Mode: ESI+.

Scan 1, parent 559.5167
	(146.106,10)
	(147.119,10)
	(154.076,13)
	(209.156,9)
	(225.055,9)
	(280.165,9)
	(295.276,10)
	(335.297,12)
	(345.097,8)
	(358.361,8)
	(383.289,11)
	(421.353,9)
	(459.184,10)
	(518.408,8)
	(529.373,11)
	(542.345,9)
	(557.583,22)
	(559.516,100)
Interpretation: Ion formula probably C34H68N2NaO2+. This ion alone may not settle the call. Observed at 627 s.

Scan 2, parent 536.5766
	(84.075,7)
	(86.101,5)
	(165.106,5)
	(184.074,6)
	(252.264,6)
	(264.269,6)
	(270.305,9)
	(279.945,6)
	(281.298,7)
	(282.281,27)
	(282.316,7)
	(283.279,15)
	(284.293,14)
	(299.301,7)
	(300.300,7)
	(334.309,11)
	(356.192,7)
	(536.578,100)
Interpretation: Ion formula probably C36H74NO+. Observed at 628 s.

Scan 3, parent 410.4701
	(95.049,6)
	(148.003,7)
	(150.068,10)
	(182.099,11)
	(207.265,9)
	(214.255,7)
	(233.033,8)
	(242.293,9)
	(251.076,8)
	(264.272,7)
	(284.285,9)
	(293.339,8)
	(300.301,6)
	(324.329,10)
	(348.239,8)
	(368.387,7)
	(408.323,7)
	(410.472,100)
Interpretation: Ion formula probably C28H60N+. This scan alone may not settle the call. Observed at 630 s.

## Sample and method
Study organism: Homo sapiens
Acquired on: maXis
Preparation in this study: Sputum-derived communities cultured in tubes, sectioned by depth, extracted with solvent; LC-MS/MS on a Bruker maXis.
Material: sputum culture section
Treatment: untreated
Dataset: 3D WinCF Tubes
Tags: cystic fibrosis
Accession: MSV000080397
